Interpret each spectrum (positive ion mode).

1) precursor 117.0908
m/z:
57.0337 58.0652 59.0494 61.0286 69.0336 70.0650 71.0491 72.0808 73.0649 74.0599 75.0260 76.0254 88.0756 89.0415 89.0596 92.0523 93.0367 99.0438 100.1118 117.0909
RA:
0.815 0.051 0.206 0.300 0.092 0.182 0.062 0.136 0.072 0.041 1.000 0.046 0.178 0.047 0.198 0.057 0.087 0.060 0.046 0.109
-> Precursor loses C2H4 to 89.0596, C4H8 to 61.0286. Low-mass fragments fit 89.0596 C4H9O2+, 88.0756 C4H10NO+, 73.0649 C4H9O+, 72.0808 C4H10N+, 71.0491 C4H7O+, 70.0650 C4H8N+, 61.0286 C2H5O2+, 59.0494 C3H7O+, 58.0652 C3H8N+, 57.0337 C3H5O+. tR 95 s.

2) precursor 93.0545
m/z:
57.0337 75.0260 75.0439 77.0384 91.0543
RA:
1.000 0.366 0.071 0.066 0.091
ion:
[C3H5O+ loss of 2 H2O] - [C3H7O2+ loss of H2O] - -
-> [M+H]+ of C3H8O3; best candidate, uncertain: Glycerol, OCC(O)CO. Class: Organooxygen compounds. This scan alone may not settle the call. (p = 0.63). tR 95 s.
Chance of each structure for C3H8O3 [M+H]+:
Glycerol, OCC(O)CO, p=63%
propane-1,1,2-triol, CC(O)C(O)O, p=7%
propane-1,2,2-triol, CC(O)(O)CO, p=3%
something else, p=27%

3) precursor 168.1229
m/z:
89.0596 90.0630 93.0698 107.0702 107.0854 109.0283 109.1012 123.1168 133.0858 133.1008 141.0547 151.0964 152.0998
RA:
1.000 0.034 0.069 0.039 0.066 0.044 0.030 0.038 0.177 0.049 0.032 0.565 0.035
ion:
[C4H9O2+ from *CCOCCO] - - - - - - - [C6H13O3+ loss of H2O + NH3] - - [C6H15O4+ loss of NH3] -
-> Likely Triethylene glycol, OCCOCCOCCO (C6H14O4, [M+NH4]+). Class: Organooxygen compounds. (p = 0.79). tR 98 s.
Chance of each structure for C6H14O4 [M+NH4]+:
Triethylene glycol, OCCOCCOCCO, p=79%
something else, p=21%

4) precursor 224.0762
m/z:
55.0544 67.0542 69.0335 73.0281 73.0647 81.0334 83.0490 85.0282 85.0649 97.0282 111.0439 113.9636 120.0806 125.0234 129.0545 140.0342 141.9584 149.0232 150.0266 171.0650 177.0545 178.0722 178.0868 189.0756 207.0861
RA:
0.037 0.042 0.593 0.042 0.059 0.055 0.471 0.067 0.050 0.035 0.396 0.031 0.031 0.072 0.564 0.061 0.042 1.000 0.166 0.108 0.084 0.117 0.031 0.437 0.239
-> Low-mass fragments fit 85.0282 C4H5O2+. tR 99 s.

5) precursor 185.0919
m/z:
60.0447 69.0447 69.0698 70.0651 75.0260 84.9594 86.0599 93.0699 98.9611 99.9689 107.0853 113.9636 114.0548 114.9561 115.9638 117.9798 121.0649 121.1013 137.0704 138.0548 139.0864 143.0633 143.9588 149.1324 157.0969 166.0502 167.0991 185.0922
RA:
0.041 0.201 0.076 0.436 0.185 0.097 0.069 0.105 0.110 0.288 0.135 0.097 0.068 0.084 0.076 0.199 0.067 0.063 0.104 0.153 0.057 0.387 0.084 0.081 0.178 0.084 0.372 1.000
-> Best ion formula, uncertain: C8H13N2O3+. Another ion of the same compound would help confirm this. tR 100 s.

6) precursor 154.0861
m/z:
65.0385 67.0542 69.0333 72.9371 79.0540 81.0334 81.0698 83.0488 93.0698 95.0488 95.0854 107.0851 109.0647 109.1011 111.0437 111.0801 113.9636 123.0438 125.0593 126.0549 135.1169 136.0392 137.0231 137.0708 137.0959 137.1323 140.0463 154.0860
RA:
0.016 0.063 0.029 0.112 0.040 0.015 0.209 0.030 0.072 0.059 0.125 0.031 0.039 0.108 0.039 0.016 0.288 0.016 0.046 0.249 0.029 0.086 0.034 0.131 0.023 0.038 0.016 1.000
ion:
[C5H5+ loss of C3H7NO2] [C5H7+ loss of C3H5NO2] [C4H5O+ loss of C4H7NO] - [C6H7+ loss of C2H5NO2] [C5H5O+ loss of C3H7NO] [C6H9+ loss of C2H3NO2] [C5H7O+ loss of C3H5NO] [C7H9+ loss of CH3NO2] [C6H7O+ loss of C2H5NO] [C7H11+ loss of CHNO2] - [C7H9O+ loss of CH3NO] - [C6H7O2+ loss of C2H5N] [C7H11O+ loss of HNCO] - [C7H7O2+ loss of CH5N] [C7H9O2+ loss of CH3N] [C6H8NO2+ loss of C2H4] - - - - - - - [C8H12NO2+ (precursor)]
-> Composition C8H12NO2+; not identified further. (p = 0.98). tR 101 s.
Chance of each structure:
4-Hydroxyacetophenone, CC(=O)c1ccc(O)cc1 as [M+NH4]+, p=7%
4,5,6,7,8,8a-hexahydrocyclohepta[d][1,3]oxazol-2-one, O=C1N=C2CCCCCC2O1 as [M+H]+, p=4%
2-hydroxy-4-methylcyclohexa-2,4-diene-1-carboxamide, CC1=CCC(C(N)=O)C(O)=C1 as [M+H]+, p=3%
something else, p=86%

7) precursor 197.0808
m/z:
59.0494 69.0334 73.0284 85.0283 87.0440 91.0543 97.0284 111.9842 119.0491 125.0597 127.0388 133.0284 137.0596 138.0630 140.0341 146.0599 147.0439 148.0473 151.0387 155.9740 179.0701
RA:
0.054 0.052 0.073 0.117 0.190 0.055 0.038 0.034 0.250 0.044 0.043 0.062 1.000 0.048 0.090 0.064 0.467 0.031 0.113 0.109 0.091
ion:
[C3H7O+] [C4H5O+] [C3H5O2+] [C4H5O2+] [C4H7O2+] [C7H7+] - - [C8H7O+ loss of C2H6O3] [C7H9O2+ loss of C3H4O2] [C6H7O3+ loss of C4H6O] [C8H5O2+ loss of C2H8O2] [C8H9O2+ loss of C2H4O2] - - - [C9H7O2+ loss of CH6O2] - [C8H7O3+ loss of C2H6O] - [C10H11O3+ loss of H2O]
-> [M+H]+ of C10H12O4; a weak lead is 4Hydroxy3MEthoxyPhenylPropionic acid, COc1cc(CCC(=O)O)ccc1O or something close to it. (p = 0.61). tR 101 s.
Chance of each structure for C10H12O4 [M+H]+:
4Hydroxy3MEthoxyPhenylPropionic acid, COc1cc(CCC(=O)O)ccc1O, p=15%
COc1cc(CC(=O)CO)ccc1O, p=9%
1-(4-hydroxy-3-methoxyphenyl)-2-methoxyethanone, COCC(=O)c1ccc(O)c(OC)c1, p=8%
something else, p=68%

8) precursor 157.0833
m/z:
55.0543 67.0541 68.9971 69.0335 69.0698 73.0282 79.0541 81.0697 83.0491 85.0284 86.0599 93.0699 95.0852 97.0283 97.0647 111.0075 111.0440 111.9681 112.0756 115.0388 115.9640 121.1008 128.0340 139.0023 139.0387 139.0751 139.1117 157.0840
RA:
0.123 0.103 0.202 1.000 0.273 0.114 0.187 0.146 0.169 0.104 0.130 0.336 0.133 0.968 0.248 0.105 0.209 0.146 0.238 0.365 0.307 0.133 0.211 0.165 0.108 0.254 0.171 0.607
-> Best ion formula, uncertain: C6H14NaO3+. This scan alone may not settle the call. tR 102 s.

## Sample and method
The study covers: Aspergillaceae sp., Meruliaceae sp.
Acquired on: Q Exactive Plus
Extract: 50/50 methanol/water
Material: unwetted wood shavings
Dataset: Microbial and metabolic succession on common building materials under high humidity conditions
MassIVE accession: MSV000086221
